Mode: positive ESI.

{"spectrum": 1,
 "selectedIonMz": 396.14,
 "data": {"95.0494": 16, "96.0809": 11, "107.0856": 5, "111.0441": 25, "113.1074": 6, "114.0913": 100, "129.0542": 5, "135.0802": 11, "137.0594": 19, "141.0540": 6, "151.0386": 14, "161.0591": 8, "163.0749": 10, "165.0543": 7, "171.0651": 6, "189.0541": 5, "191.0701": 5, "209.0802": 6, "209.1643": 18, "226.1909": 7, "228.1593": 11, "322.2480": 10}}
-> Small ions: 114.0913 C6H12NO+, 113.1074 C6H13N2+, 111.0441 C6H7O2+, 107.0856 C8H11+, 96.0809 C6H10N+, 95.0494 C6H7O+. Formula: undetermined. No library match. RT 2.5 min.

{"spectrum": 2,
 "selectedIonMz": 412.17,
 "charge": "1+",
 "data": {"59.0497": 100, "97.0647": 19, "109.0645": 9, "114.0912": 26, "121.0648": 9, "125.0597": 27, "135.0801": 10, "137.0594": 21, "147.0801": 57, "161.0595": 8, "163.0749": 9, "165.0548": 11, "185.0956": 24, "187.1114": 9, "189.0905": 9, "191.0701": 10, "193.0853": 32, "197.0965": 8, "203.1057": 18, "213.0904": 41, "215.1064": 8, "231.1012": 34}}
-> Small ions: 125.0597 C7H9O2+, 121.0648 C8H9O+, 59.0497 C3H7O+. Formula: undetermined. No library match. RT 2.5 min.

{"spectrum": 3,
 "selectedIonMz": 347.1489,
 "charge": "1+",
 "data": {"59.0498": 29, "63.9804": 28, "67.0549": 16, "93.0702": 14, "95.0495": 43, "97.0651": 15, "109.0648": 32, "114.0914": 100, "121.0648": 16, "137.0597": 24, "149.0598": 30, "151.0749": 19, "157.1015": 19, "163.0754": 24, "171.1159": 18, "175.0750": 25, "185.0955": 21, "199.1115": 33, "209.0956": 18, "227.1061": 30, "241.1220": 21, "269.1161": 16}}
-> Small ions: 157.1015 C12H13+, 121.0648 C8H9O+, 114.0914 C6H12NO+, 109.0648 C7H9O+, 97.0651 C6H9O+, 95.0495 C6H7O+, 93.0702 C7H9+, 67.0549 C5H7+, 59.0498 C3H7O+. Formula: undetermined. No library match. RT 2.6 min.

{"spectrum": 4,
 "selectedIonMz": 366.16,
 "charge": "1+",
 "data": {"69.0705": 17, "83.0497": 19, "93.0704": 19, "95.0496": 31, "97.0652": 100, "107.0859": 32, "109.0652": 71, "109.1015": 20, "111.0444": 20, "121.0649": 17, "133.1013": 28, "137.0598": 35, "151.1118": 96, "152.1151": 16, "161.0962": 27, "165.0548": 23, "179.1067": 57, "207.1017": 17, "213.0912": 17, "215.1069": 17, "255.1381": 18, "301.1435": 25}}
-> Small ions: 151.1118 C10H15O+, 133.1013 C10H13+, 121.0649 C8H9O+, 111.0444 C6H7O2+, 109.1015 C8H13+, 109.0652 C7H9O+, 107.0859 C8H11+, 97.0652 C6H9O+, 95.0496 C6H7O+, 93.0704 C7H9+, 83.0497 C5H7O+, 69.0705 C5H9+. Formula: undetermined. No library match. RT 2.4 min.

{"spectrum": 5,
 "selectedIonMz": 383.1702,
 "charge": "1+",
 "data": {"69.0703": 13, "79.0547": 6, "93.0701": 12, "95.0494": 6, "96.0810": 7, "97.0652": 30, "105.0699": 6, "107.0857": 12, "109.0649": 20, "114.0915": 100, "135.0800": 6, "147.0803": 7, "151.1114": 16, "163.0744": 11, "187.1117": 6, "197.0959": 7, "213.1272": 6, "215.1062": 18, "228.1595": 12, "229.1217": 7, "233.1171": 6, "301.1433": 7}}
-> Small ions: 114.0915 C6H12NO+, 109.0649 C7H9O+, 107.0857 C8H11+, 105.0699 C8H9+, 97.0652 C6H9O+, 96.0810 C6H10N+, 95.0494 C6H7O+, 93.0701 C7H9+, 79.0547 C6H7+, 69.0703 C5H9+. Formula: undetermined. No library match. RT 2.5 min.

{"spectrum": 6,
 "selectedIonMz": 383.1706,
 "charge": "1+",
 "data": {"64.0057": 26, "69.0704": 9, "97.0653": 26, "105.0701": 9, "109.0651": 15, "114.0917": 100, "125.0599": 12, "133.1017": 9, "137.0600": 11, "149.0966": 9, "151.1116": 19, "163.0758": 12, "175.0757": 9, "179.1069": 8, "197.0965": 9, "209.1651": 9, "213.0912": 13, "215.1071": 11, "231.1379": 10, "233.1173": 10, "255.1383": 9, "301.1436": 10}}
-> Small ions: 149.0966 C10H13O+, 133.1017 C10H13+, 125.0599 C7H9O2+, 114.0917 C6H12NO+, 109.0651 C7H9O+, 105.0701 C8H9+, 97.0653 C6H9O+, 69.0704 C5H9+. Formula: undetermined. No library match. RT 2.4 min.

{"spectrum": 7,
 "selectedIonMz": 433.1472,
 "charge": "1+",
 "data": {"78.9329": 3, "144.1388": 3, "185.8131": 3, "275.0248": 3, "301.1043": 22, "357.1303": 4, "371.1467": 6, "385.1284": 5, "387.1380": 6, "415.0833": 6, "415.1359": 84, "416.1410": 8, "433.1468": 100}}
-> Formula: undetermined. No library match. RT 2.5 min.

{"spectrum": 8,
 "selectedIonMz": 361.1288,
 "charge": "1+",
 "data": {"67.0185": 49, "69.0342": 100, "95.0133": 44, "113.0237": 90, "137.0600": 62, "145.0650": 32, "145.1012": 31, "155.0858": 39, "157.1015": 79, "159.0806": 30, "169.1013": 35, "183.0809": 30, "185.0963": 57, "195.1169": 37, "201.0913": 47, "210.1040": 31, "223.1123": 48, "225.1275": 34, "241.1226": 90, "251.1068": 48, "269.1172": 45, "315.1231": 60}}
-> Small ions: 169.1013 C13H13+, 157.1015 C12H13+, 155.0858 C12H11+, 145.1012 C11H13+, 113.0237 C5H5O3+, 95.0133 C5H3O2+, 69.0342 C4H5O+, 67.0185 C4H3O+. Formula: undetermined. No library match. RT 2.4 min.

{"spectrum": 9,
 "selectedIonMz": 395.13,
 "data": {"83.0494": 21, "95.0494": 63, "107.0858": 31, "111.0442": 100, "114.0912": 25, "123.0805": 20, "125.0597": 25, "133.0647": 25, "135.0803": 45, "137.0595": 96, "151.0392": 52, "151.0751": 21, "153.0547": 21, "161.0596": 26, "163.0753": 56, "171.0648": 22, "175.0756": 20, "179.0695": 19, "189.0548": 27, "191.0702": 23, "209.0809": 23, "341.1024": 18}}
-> Small ions: 153.0547 C8H9O3+, 125.0597 C7H9O2+, 123.0805 C8H11O+, 111.0442 C6H7O2+, 107.0858 C8H11+, 95.0494 C6H7O+, 83.0494 C5H7O+. Formula: undetermined. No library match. RT 2.6 min.

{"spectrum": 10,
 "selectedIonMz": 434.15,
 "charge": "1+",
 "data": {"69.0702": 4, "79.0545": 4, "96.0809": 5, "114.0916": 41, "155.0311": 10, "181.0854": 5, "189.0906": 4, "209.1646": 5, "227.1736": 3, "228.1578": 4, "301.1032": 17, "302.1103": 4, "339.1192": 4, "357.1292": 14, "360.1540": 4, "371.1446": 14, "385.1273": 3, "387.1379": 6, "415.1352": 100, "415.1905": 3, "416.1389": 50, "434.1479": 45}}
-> Tentative composition C20H26NaO9+. The selected precursor is its M+1 isotope peak. RT 2.5 min.

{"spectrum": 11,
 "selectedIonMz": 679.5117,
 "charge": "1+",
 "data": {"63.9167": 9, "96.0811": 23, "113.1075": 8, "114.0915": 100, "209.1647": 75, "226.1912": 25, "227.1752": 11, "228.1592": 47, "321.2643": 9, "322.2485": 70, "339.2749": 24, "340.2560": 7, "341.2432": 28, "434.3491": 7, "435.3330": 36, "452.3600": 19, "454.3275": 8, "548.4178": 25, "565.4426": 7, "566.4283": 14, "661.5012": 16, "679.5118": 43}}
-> Small ions: 114.0915 C6H12NO+, 113.1075 C6H13N2+, 96.0811 C6H10N+. Formula: undetermined. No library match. RT 2.3 min.

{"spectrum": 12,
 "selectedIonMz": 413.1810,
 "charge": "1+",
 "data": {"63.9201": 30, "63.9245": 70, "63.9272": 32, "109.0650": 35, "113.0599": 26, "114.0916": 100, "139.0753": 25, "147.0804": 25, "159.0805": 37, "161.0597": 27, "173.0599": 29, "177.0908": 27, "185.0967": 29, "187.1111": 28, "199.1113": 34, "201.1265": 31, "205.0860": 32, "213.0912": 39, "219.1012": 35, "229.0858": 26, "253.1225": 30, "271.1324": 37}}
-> Small ions: 114.0916 C6H12NO+, 113.0599 C6H9O2+, 109.0650 C7H9O+. Formula: undetermined. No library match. RT 2.5 min.

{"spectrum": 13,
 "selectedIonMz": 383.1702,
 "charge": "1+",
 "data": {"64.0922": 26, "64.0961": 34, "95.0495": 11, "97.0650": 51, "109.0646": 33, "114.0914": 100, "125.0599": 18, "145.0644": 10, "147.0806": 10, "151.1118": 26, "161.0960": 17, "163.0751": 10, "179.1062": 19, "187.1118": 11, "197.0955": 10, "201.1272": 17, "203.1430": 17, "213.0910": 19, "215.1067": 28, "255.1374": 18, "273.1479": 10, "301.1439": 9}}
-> Small ions: 151.1118 C10H15O+, 125.0599 C7H9O2+, 114.0914 C6H12NO+, 97.0650 C6H9O+, 95.0495 C6H7O+. Formula: undetermined. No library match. RT 2.5 min.

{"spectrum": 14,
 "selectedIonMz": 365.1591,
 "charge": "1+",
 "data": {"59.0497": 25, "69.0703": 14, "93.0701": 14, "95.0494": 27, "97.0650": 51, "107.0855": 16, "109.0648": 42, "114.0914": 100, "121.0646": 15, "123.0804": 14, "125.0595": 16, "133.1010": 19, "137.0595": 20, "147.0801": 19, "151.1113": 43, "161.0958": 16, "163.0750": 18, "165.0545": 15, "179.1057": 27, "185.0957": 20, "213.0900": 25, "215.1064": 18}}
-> Small ions: 133.1010 C10H13+, 123.0804 C8H11O+, 114.0914 C6H12NO+, 109.0648 C7H9O+, 107.0855 C8H11+, 97.0650 C6H9O+, 95.0494 C6H7O+, 93.0701 C7H9+, 69.0703 C5H9+, 59.0497 C3H7O+. Formula: undetermined. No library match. RT 2.5 min.

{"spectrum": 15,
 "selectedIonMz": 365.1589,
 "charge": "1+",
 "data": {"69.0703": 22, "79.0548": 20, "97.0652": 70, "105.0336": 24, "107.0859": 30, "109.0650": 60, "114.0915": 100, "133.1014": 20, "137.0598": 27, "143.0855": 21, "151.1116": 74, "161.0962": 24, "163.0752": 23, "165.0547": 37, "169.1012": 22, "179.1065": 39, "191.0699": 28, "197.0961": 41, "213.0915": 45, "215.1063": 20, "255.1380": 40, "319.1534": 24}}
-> Small ions: 169.1012 C13H13+, 143.0855 C11H11+, 133.1014 C10H13+, 114.0915 C6H12NO+, 109.0650 C7H9O+, 107.0859 C8H11+, 97.0652 C6H9O+, 79.0548 C6H7+, 69.0703 C5H9+. Formula: undetermined. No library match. RT 2.4 min.

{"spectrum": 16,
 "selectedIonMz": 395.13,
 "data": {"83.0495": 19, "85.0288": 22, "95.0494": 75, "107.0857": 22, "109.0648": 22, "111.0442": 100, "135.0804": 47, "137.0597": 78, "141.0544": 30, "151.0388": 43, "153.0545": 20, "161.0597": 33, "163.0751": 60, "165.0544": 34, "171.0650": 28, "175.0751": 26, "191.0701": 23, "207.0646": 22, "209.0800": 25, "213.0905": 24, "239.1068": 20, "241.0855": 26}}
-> Small ions: 135.0804 C9H11O+, 111.0442 C6H7O2+, 109.0648 C7H9O+, 107.0857 C8H11+, 95.0494 C6H7O+, 85.0288 C4H5O2+, 83.0495 C5H7O+. Formula: undetermined. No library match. RT 2.5 min.

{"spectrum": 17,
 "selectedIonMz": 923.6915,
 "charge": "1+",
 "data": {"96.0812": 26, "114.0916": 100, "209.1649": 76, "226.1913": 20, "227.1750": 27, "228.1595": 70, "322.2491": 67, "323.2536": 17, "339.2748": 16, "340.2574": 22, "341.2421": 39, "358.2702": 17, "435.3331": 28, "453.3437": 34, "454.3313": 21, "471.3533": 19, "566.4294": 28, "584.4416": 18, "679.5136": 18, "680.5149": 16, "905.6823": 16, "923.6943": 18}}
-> Small ions: 114.0916 C6H12NO+, 96.0812 C6H10N+. Formula: undetermined. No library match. RT 2.2 min.

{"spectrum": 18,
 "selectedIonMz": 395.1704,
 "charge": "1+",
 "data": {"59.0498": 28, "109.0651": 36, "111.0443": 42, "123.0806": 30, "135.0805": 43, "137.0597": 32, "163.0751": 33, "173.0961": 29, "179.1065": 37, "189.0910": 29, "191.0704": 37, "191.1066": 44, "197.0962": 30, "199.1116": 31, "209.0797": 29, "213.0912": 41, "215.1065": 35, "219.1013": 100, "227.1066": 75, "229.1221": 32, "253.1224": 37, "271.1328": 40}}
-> Small ions: 135.0805 C9H11O+, 123.0806 C8H11O+, 111.0443 C6H7O2+, 109.0651 C7H9O+, 59.0498 C3H7O+. Formula: undetermined. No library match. RT 2.3 min.

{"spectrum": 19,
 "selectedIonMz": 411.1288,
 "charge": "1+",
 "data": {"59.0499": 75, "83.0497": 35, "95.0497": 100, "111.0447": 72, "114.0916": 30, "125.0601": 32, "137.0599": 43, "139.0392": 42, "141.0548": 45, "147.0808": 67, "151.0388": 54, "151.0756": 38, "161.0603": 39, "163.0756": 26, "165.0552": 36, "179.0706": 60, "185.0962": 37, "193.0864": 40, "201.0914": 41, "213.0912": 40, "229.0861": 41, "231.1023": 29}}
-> Small ions: 141.0548 C7H9O3+, 139.0392 C7H7O3+, 125.0601 C7H9O2+, 114.0916 C6H12NO+, 111.0447 C6H7O2+, 95.0497 C6H7O+, 83.0497 C5H7O+, 59.0499 C3H7O+. Formula: undetermined. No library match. RT 2.4 min.

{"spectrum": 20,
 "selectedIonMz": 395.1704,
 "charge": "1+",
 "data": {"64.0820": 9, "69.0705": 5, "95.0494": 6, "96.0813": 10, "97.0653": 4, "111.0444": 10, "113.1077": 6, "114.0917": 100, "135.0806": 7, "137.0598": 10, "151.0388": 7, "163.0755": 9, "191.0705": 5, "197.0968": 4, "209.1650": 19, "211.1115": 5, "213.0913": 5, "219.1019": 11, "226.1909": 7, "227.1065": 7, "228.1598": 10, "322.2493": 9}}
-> Small ions: 135.0806 C9H11O+, 114.0917 C6H12NO+, 113.1077 C6H13N2+, 111.0444 C6H7O2+, 96.0813 C6H10N+, 95.0494 C6H7O+. Formula: undetermined. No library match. RT 2.4 min.

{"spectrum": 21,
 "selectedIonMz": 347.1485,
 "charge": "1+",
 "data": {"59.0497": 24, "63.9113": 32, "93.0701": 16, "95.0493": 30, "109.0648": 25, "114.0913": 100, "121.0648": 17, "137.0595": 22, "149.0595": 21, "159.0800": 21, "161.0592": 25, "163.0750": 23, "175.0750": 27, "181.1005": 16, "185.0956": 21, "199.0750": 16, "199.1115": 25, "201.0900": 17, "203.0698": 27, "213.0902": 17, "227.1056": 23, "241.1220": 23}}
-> Small ions: 121.0648 C8H9O+, 114.0913 C6H12NO+, 109.0648 C7H9O+, 95.0493 C6H7O+, 93.0701 C7H9+, 59.0497 C3H7O+. Formula: undetermined. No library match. RT 2.5 min.

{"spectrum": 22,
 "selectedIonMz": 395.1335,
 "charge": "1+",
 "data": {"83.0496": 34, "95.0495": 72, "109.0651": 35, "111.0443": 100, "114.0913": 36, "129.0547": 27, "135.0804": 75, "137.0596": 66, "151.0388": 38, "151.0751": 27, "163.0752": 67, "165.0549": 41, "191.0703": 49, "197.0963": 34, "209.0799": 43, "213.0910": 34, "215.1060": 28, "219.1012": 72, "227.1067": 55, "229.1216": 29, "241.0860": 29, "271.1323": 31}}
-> Small ions: 129.0547 C6H9O3+, 114.0913 C6H12NO+, 111.0443 C6H7O2+, 109.0651 C7H9O+, 95.0495 C6H7O+, 83.0496 C5H7O+. Formula: undetermined. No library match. RT 2.3 min.

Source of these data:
Source: Euphorbiaceae
Mass spectrometer: Q-Exactive Plus
Preparation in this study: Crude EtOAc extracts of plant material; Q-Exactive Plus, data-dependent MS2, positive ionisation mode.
Setting: New Caledonia
Extract: ethyl acetate
Material: plant crude extract
Method: Q-Exactive Plus, ddMS2, positive mode
Data set: New Caledonian Euphorbiaceae part1
MassIVE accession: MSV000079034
